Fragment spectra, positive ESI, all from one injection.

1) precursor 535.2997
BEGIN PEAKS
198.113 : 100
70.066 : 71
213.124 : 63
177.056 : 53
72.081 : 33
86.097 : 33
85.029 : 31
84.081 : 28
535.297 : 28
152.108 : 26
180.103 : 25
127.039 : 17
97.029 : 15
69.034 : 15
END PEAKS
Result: Small ions: 152.108 C9H14NO+, 97.029 C5H5O2+, 86.097 C5H12N+, 85.029 C4H5O2+, 84.081 C5H10N+, 72.081 C4H10N+, 70.066 C4H8N+, 69.034 C4H5O+. RT 332 s.

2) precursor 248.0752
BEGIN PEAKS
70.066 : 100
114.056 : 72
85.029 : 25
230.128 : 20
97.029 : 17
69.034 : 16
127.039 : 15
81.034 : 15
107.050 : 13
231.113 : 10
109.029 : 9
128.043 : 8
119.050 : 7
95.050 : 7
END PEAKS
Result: Ion formula probably C12H11N2O4+. What was isolated is the M+1 isotope of that ion. RT 332 s.

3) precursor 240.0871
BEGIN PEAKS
240.087 : 100 = C11H14NO5+ precursor
87.045 : 37 = C4H7O2+
154.050 : 31 = C7H8NO3+ (C4H6O2 lost)
222.077 : 25 = C11H12NO4+ (H2O lost)
135.101 : 24
223.098 : 18
194.081 : 17 = C10H12NO3+ (CH2O2 lost)
93.037 : 16
151.040 : 16 = C8H7O3+ (C3H7NO2 lost)
126.055 : 16 = C6H8NO2+
69.034 : 14 = C4H5O+
167.071 : 11 = C9H11O3+ (C2H3NO2 lost)
89.060 : 11 = C4H9O2+
222.112 : 10
END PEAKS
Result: Ion C11H14NO5+, likely [M+H]+ of C11H13NO5; structure open. Estimated probability 0.84. RT 333 s.

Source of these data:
Organism: Cyrtopodium glutiniferum
Mass spectrometer: Q Exactive Plus
Preparation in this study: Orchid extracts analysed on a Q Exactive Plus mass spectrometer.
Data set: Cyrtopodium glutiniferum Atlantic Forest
